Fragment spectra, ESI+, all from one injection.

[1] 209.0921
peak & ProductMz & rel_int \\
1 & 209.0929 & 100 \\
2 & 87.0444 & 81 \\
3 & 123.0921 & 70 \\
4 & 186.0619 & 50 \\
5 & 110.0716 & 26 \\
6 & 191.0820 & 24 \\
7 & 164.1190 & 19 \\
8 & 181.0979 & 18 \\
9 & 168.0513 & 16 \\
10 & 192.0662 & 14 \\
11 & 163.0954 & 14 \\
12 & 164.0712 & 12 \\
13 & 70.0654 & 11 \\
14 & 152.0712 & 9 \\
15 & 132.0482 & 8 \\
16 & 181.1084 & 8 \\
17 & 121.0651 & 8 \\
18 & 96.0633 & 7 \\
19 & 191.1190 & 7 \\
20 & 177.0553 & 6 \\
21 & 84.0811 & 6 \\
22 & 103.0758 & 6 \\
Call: Mass differences fit NH3 to 192.0662, H2O to 191.0820, CO to 181.0979, C3H2O3 to 123.0921. Ion C10H13N2O3+, likely [M+H]+ of C10H12N2O3; structure open. CE 30.

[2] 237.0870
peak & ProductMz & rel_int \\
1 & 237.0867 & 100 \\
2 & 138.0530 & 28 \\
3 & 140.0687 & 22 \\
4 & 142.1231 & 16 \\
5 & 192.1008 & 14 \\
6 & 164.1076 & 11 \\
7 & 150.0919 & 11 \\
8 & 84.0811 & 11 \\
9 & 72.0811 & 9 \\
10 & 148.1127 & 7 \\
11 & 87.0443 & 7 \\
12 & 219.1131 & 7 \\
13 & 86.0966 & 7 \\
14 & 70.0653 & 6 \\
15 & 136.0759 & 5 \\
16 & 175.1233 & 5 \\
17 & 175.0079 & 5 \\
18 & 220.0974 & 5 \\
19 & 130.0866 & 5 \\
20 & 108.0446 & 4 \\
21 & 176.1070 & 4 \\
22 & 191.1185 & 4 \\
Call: Mass differences fit C5H7NO3 to 108.0446. Tentative composition C11H13N2O4+. This scan alone may not settle the call. CE 30.

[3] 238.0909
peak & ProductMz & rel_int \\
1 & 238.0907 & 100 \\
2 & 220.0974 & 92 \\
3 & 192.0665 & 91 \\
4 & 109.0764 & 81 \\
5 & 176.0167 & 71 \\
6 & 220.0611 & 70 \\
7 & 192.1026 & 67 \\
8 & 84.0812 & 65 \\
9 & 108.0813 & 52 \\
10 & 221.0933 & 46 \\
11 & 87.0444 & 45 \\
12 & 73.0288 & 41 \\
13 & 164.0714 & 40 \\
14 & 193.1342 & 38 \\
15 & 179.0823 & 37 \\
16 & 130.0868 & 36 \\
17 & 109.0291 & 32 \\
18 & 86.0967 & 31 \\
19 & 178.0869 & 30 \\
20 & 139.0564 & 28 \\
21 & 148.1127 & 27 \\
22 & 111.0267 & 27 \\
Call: Fragments with one fitting formula: 148.1127 C10H14N+, 130.0868 C6H12NO2+, 109.0291 C6H5O2+, 108.0813 C7H10N+, 87.0444 C4H7O2+, 86.0967 C5H12N+, 84.0812 C5H10N+, 73.0288 C3H5O2+. Possible markers: 86.0967 (leucine or isoleucine immonium), 84.0812 (lysine or pipecolate immonium). No confident formula. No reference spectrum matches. CE 30.

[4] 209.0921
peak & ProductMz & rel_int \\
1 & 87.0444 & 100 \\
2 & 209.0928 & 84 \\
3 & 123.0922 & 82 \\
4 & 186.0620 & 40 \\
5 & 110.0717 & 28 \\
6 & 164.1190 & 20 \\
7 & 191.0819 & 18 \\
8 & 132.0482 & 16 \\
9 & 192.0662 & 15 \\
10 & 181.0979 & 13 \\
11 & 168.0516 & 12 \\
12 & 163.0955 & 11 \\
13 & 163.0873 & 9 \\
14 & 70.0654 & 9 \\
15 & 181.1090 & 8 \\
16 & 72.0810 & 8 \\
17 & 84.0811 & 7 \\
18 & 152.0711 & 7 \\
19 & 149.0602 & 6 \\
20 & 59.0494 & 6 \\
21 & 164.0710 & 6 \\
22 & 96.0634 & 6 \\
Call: Mass differences fit NH3 to 192.0662, H2O to 191.0819, CO to 181.0979, C3H2O3 to 123.0922. Ion C10H13N2O3+, likely [M+H]+ of C10H12N2O3; structure open. CE 30.

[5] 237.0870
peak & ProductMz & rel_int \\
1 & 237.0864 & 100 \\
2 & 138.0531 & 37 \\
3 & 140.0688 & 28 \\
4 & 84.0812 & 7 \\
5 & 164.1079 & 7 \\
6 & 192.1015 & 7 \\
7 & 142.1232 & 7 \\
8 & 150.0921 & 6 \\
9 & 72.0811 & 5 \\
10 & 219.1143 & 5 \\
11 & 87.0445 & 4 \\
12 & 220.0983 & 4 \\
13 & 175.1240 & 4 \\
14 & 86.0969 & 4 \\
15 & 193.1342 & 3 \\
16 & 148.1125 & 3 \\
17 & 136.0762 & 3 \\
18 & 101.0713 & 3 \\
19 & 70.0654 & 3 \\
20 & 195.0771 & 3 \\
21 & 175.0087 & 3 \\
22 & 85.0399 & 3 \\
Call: Ion C9H14N2NaO4+, likely [M+Na]+ of C9H14N2O4; structure open. CE 30.

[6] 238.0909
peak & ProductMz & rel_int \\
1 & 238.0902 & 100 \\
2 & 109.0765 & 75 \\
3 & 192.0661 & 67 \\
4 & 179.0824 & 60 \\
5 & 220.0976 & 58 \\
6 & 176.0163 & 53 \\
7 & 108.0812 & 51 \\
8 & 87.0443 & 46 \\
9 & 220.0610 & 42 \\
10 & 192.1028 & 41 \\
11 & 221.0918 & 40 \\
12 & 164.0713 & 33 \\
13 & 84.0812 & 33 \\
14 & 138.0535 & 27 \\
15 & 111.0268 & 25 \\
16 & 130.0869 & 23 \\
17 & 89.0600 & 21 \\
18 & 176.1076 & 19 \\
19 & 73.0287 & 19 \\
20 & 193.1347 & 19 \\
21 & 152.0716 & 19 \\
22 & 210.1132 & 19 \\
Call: Fragments with one fitting formula: 152.0716 C8H10NO2+, 130.0869 C6H12NO2+, 108.0812 C7H10N+, 89.0600 C4H9O2+, 87.0443 C4H7O2+, 84.0812 C5H10N+, 73.0287 C3H5O2+. Possible markers: 89.0600 (polyethylene glycol unit), 84.0812 (lysine or pipecolate immonium). No confident formula. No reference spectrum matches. CE 30.

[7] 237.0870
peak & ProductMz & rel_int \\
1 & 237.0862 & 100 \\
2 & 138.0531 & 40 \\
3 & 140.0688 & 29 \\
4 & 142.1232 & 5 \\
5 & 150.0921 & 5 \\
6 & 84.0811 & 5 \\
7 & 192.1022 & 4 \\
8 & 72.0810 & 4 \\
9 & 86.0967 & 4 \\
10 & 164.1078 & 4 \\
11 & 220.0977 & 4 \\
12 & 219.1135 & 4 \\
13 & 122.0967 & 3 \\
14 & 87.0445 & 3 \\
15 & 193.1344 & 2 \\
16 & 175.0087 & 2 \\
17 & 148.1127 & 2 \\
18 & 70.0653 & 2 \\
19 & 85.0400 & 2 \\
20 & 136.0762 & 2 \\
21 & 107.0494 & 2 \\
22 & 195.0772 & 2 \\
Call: Ion C9H14N2NaO4+, likely [M+Na]+ of C9H14N2O4; structure open. CE 30.

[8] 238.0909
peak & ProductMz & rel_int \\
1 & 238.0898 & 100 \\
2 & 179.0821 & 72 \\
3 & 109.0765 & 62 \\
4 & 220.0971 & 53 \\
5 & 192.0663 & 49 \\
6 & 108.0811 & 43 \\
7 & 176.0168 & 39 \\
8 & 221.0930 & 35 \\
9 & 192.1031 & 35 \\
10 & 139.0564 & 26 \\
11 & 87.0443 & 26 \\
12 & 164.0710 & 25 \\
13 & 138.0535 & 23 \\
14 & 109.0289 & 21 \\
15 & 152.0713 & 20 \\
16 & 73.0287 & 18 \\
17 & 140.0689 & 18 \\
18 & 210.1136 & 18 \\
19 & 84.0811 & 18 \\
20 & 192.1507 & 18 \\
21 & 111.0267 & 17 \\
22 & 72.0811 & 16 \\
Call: Fragments with one fitting formula: 152.0713 C8H10NO2+, 109.0289 C6H5O2+, 108.0811 C7H10N+, 87.0443 C4H7O2+, 84.0811 C5H10N+, 73.0287 C3H5O2+, 72.0811 C4H10N+. Possible markers: 84.0811 (lysine or pipecolate immonium). No confident formula. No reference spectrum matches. CE 30.

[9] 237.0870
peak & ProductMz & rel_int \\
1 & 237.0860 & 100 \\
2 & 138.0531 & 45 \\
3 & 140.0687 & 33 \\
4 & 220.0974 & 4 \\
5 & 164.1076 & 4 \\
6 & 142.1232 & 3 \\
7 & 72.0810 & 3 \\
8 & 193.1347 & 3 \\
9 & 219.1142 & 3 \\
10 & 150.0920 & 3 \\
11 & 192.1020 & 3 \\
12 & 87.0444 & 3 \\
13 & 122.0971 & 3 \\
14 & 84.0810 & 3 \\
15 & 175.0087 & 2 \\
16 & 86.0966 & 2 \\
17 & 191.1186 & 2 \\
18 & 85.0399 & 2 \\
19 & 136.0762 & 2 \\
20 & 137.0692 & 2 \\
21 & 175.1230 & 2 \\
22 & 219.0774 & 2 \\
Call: Ion C9H14N2NaO4+, likely [M+Na]+ of C9H14N2O4; structure open. CE 30.

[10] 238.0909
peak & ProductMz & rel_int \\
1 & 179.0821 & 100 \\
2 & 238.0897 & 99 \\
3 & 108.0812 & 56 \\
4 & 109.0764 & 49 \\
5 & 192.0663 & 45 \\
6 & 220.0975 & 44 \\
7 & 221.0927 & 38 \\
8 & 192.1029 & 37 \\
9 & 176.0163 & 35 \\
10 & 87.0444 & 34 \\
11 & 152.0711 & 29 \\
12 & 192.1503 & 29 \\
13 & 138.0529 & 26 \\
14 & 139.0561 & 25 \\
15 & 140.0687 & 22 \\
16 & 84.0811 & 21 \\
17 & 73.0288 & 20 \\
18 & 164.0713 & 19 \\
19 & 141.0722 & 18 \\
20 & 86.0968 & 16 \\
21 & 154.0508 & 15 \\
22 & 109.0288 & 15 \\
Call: Fragments with one fitting formula: 152.0711 C8H10NO2+, 109.0288 C6H5O2+, 108.0812 C7H10N+, 87.0444 C4H7O2+, 86.0968 C5H12N+, 84.0811 C5H10N+, 73.0288 C3H5O2+. Possible markers: 86.0968 (leucine or isoleucine immonium), 84.0811 (lysine or pipecolate immonium). No confident formula. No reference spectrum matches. CE 30.

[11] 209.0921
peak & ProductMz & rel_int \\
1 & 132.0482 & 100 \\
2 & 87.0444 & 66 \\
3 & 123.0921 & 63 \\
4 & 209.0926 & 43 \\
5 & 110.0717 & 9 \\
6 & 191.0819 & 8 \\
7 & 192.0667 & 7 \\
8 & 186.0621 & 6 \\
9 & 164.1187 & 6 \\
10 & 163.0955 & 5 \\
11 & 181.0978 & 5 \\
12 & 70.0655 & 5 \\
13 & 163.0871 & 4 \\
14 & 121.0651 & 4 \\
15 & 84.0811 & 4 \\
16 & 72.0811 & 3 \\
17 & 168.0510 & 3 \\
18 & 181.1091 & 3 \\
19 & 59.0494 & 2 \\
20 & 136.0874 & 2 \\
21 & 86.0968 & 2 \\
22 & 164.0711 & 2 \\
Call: Mass differences fit C3H2O3 to 123.0921. Tentative composition C10H13N2O3+. This scan alone may not settle the call. CE 30.

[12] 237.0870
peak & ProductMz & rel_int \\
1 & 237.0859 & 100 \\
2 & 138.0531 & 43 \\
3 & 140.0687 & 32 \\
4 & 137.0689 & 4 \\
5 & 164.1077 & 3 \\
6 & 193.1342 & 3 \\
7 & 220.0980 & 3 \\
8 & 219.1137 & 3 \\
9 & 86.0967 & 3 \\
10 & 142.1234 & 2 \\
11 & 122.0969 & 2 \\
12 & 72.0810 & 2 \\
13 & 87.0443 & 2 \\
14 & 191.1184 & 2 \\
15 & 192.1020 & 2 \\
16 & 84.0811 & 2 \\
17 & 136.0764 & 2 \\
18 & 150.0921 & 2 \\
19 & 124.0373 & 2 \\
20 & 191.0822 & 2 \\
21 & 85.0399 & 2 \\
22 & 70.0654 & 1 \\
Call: Ion C9H14N2NaO4+, likely [M+Na]+ of C9H14N2O4; structure open. CE 30.

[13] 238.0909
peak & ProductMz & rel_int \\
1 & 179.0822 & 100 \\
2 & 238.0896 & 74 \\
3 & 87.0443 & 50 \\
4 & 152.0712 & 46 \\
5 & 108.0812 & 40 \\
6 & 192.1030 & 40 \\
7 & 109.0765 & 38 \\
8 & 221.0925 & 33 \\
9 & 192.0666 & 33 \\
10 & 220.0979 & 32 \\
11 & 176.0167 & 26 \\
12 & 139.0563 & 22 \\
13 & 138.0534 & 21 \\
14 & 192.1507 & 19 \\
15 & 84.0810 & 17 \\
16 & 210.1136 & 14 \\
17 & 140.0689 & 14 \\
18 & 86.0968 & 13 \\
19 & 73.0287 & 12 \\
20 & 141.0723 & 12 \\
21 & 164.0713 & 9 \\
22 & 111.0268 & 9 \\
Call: Fragments with one fitting formula: 152.0712 C8H10NO2+, 108.0812 C7H10N+, 87.0443 C4H7O2+, 86.0968 C5H12N+, 84.0810 C5H10N+, 73.0287 C3H5O2+. Possible markers: 84.0810 (lysine or pipecolate immonium). No confident formula. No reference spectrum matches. CE 30.

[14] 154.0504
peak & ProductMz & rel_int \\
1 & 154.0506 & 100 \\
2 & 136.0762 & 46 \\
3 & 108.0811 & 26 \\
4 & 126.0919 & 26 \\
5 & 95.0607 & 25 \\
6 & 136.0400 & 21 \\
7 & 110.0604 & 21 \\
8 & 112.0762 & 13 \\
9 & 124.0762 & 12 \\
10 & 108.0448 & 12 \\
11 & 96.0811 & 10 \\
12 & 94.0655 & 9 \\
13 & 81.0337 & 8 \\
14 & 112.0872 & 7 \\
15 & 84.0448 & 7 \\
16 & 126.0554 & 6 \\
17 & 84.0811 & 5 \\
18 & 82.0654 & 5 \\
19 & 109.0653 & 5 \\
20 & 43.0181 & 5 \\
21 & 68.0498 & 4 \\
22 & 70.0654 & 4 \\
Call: Mass differences fit H2O to 136.0400, CO to 126.0554, CO2 to 110.0604, CH2O2 to 108.0448. Ion C7H8NO3+, likely [M+H]+ of C7H7NO3; structure open. CE 40.

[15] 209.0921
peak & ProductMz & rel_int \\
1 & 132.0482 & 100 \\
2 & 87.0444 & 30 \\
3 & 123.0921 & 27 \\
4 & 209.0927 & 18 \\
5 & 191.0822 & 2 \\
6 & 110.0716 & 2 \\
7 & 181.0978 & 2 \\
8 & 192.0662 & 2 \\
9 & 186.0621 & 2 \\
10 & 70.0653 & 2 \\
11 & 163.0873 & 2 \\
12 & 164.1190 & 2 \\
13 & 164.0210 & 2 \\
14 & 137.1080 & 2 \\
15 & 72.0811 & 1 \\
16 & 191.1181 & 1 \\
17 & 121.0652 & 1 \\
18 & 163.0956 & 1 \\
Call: Mass differences fit C3H2O3 to 123.0921. Tentative composition C10H13N2O3+. This scan alone may not settle the call. CE 30.

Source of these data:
Mass spectrometer: Thermo Orbitrap Exploris 480
Preparation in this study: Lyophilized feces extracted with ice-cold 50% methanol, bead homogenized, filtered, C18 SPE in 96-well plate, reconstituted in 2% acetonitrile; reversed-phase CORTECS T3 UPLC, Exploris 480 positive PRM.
Sample: clinical group: ME/CFS patient; material: feces; extract: 50% methanol, C18 solid phase extraction; condition: MECFS; chromatography: Reversed phase; CORTECS UPLC T3 (50 x 2.1mm, 1.6um)
Dataset: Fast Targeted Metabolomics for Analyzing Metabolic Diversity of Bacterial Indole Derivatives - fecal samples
